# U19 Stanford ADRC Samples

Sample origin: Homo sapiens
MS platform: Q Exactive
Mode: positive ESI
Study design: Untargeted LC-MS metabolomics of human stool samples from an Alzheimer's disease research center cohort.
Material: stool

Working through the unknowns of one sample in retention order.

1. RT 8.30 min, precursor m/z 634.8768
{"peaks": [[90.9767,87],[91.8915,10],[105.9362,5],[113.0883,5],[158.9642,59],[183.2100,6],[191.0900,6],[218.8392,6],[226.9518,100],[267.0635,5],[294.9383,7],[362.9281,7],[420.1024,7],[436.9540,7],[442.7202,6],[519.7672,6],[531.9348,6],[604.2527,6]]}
Likely inorganic or metal-containing ion. (p = 0.80)

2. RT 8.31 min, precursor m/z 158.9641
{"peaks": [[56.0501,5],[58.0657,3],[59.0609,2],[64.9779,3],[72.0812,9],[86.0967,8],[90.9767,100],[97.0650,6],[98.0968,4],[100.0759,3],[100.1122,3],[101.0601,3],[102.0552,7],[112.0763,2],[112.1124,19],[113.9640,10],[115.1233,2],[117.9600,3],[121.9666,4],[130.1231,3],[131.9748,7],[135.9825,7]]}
Likely inorganic or metal-containing ion. A better scan would help confirm this. (p = 0.78)

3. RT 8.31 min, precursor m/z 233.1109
{"peaks": [[51.9938,4],[83.0857,8,"C6H11+"],[90.0159,5],[96.9220,8],[97.0648,7],[151.0326,70,"C7H7N2S+ loss of C6H10"],[233.1110,100,"C13H17N2S+ (precursor)"]]}
Likely formula C13H16N2S ([M+H]+, ion C13H17N2S+). (p = 0.89)

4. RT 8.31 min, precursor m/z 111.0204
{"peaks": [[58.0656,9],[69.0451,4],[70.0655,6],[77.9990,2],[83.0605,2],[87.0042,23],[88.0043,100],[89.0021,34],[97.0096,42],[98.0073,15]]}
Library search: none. No formula scored well.

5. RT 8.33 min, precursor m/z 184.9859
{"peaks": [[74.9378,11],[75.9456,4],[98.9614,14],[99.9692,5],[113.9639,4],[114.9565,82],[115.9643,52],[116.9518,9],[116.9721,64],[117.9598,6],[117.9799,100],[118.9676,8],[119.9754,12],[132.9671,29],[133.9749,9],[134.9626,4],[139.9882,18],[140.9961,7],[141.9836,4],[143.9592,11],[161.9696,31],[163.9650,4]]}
Likely inorganic or metal-containing ion. (p = 0.80)

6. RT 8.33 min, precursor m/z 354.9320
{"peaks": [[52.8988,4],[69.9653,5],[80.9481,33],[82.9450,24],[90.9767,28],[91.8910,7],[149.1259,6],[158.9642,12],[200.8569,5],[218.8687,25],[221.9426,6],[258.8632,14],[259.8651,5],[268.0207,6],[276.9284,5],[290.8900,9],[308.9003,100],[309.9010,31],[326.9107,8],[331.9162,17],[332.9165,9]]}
Likely inorganic or metal-containing ion. (p = 0.80)

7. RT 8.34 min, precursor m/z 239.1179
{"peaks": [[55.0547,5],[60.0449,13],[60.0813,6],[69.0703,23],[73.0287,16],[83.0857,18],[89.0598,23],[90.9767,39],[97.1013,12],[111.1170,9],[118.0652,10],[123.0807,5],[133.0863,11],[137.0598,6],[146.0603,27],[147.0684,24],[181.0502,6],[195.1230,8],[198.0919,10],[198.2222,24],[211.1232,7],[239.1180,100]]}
Ion formula probably C15H15N2O+. A better scan would help confirm this.

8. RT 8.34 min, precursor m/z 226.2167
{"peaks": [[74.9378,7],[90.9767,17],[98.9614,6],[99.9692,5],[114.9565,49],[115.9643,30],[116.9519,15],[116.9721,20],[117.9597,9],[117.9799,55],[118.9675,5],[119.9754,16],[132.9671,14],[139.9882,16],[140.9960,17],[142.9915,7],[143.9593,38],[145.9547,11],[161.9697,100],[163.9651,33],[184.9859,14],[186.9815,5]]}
Likely inorganic or metal-containing ion. (p = 0.80)

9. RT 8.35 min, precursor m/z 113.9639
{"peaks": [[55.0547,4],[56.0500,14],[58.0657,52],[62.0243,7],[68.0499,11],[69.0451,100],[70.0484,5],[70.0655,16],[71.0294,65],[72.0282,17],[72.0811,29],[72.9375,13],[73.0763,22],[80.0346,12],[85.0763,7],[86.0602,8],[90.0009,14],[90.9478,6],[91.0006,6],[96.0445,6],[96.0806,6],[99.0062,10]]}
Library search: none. No formula scored well.

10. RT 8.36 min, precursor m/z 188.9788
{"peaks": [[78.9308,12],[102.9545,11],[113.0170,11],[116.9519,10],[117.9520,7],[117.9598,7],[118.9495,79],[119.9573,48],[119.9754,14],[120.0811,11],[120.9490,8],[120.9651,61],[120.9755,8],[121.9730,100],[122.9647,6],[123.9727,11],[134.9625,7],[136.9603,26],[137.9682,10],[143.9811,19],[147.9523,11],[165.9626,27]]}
Likely inorganic or metal-containing ion. (p = 0.80)

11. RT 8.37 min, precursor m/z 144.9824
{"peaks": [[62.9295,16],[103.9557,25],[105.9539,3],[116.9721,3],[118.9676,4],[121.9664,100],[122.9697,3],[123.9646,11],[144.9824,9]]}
Likely inorganic or metal-containing ion. (p = 0.80)

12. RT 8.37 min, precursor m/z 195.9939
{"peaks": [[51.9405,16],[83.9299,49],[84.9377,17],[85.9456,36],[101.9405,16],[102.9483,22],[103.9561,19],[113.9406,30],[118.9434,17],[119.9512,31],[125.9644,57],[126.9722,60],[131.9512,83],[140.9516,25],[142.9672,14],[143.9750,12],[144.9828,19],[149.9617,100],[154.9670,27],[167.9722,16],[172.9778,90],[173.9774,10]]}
Likely inorganic or metal-containing ion. (p = 0.80)

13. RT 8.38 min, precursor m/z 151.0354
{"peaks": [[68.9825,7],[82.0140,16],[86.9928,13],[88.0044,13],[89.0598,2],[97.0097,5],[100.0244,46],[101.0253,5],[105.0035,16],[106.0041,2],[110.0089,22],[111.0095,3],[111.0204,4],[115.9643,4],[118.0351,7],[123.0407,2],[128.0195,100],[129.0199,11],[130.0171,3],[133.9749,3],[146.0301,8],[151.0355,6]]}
Reads as magnesium adduct ion (MgC5H7N2O2+). (p = 0.79)

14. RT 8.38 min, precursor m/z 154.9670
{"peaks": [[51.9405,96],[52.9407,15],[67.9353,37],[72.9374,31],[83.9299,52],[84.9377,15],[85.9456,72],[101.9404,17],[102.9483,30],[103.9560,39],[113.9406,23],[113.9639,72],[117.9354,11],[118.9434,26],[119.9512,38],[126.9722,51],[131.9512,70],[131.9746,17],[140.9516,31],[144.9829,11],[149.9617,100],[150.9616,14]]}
Likely inorganic or metal-containing ion. (p = 0.80)

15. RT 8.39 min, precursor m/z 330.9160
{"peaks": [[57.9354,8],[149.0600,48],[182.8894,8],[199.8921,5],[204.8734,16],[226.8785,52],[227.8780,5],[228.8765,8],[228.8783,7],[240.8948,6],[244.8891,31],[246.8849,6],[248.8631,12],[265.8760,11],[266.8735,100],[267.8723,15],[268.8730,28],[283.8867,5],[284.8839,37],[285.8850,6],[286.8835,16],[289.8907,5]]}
Likely inorganic or metal-containing ion. (p = 0.80)

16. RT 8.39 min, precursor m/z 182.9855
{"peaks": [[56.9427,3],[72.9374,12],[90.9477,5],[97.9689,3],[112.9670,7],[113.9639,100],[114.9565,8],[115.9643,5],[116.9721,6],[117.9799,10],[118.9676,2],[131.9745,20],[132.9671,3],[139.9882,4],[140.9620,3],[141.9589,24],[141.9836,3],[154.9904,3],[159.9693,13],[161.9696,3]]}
Likely inorganic or metal-containing ion. (p = 0.80)

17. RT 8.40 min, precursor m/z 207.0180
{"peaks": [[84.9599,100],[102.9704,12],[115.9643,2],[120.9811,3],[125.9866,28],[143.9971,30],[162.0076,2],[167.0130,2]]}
Likely inorganic or metal-containing ion. (p = 0.80)

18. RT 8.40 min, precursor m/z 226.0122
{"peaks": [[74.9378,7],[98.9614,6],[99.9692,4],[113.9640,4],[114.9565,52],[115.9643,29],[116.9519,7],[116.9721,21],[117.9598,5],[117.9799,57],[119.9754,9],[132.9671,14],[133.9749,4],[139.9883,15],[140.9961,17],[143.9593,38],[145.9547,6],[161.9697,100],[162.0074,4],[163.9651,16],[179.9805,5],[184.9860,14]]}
Likely inorganic or metal-containing ion. (p = 0.80)

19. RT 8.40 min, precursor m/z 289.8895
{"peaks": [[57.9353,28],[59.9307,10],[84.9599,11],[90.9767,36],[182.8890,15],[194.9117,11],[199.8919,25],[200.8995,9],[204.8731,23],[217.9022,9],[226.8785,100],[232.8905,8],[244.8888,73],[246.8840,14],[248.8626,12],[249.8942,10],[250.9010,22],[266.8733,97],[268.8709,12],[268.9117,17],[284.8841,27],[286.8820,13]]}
Likely inorganic or metal-containing ion. (p = 0.80)

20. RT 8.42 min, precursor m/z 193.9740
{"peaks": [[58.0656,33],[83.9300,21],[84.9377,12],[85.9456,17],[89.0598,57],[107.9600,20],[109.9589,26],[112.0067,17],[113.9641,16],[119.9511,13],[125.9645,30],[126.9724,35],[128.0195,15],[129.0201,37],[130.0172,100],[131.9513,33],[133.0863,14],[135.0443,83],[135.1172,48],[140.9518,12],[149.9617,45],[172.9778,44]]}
Likely inorganic or metal-containing ion. A better scan would help confirm this. (p = 0.78)

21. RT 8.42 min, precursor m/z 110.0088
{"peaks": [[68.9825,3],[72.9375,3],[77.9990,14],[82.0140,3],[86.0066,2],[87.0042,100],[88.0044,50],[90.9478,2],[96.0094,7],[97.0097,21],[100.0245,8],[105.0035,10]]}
Reads as magnesium adduct ion (MgC3H4NO2+). (p = 0.94)

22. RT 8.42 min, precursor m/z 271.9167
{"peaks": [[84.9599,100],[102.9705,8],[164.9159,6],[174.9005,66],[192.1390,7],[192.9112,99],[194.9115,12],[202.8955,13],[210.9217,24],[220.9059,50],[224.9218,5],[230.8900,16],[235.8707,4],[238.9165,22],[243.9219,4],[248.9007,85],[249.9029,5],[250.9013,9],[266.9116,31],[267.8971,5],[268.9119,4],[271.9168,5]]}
Likely inorganic or metal-containing ion. (p = 0.80)
